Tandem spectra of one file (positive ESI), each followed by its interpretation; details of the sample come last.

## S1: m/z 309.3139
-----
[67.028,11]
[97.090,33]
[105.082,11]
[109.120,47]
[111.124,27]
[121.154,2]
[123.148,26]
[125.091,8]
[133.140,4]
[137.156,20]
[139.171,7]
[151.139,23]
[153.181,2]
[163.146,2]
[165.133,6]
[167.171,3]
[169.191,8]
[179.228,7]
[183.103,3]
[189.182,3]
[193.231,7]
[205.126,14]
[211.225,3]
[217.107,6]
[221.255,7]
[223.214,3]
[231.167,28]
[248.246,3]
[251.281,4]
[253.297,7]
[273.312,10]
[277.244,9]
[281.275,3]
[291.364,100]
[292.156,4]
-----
The ion is C21H41O+. This scan alone may not settle the call. Observed at 2288 s.

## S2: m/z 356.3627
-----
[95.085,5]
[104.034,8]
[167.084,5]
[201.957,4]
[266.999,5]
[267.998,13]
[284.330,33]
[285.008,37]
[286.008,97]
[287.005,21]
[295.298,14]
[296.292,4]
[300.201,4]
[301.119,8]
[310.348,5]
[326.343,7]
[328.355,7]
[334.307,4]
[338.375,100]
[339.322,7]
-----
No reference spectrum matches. No formula scored well. Fragments with one fitting formula: 104.034 C3H6NO3+, 95.085 C7H11+. Observed at 2301 s.

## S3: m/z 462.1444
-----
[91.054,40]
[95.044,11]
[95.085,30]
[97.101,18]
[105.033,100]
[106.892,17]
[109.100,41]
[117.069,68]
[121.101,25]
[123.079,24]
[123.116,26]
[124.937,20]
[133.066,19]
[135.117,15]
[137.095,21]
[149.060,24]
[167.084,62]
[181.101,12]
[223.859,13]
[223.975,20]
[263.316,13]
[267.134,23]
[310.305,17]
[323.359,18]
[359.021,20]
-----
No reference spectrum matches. No formula scored well. Fragments with one fitting formula: 135.117 C10H15+, 123.116 C9H15+, 121.101 C9H13+, 117.069 C9H9+, 109.100 C8H13+, 97.101 C7H13+, 95.085 C7H11+, 91.054 C7H7+. Possible markers: 91.054 (benzyl or tropylium). Observed at 2322 s.

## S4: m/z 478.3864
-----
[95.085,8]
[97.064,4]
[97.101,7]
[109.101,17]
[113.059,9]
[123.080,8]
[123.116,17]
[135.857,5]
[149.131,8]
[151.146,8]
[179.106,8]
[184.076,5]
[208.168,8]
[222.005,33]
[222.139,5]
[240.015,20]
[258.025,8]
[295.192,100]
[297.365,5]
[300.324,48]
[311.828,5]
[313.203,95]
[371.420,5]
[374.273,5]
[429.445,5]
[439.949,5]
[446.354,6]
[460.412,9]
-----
Best ion formula, uncertain: C29H52NO4+. Observed at 2323 s.

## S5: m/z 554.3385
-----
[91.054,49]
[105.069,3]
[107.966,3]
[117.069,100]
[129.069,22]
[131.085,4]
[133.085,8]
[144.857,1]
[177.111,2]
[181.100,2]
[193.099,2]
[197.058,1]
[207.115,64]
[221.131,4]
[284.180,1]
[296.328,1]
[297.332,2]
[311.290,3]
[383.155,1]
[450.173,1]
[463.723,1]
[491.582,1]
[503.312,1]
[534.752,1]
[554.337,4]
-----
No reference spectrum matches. No formula scored well. Fragments with one fitting formula: 129.069 C10H9+, 117.069 C9H9+, 91.054 C7H7+. Possible markers: 91.054 (benzyl or tropylium). Observed at 2326 s.

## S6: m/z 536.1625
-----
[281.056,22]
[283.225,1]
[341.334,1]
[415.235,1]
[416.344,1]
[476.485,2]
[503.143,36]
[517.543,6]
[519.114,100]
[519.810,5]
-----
Likely siloxane background ion. This scan alone may not settle the call. Observed at 2328 s.

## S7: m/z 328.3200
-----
[91.054,2]
[95.085,1]
[97.101,3]
[98.096,1]
[105.033,2]
[105.069,2]
[106.036,2]
[111.116,1]
[117.069,1]
[138.025,1]
[156.174,1]
[212.236,1]
[215.069,1]
[216.071,1]
[267.267,2]
[280.298,9] C19H38N+ (CH4O2 lost)
[284.329,3]
[285.297,2]
[285.333,18]
[298.309,100] C19H40NO+ (CH2O lost)
[310.306,2]
[310.344,4]
[311.315,1]
-----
Ion C20H42NO2+, likely [M+H]+ of C20H41NO2; structure open. Observed at 2328 s.
Possible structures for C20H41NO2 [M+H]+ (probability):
NAE 18:0, CCCCCCCCCCCCCCCCCC(=O)NCCO: 0.40
N,N-Dimethylsphingosine, CCCCCCCCCCCCCC=CC(O)C(CO)N(C)C: 0.03
not listed: 0.57

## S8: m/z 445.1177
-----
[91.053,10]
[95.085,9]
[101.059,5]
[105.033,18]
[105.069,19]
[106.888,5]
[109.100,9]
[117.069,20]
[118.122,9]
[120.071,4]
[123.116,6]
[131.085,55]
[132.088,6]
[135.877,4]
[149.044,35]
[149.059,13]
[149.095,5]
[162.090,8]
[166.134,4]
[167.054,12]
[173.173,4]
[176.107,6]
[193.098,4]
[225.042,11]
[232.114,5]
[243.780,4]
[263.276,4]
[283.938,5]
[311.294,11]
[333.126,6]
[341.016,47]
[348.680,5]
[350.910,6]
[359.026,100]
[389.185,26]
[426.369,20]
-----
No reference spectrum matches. No formula scored well. Fragments with one fitting formula: 131.085 C10H11+, 123.116 C9H15+, 118.122 C6H16NO+, 117.069 C9H9+, 109.100 C8H13+, 105.069 C8H9+, 95.085 C7H11+, 91.053 C7H7+. Observed at 2343 s.

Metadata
Species: Homo sapiens
MS platform: LTQ Orbitrap Velos
Material: primary human airway epithelial cells
Method: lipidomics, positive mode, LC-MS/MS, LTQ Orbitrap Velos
Extract: MPLEx chloroform/methanol, lipid phase
Treatment: icMERS-CoV infection
Time: 48 h
Data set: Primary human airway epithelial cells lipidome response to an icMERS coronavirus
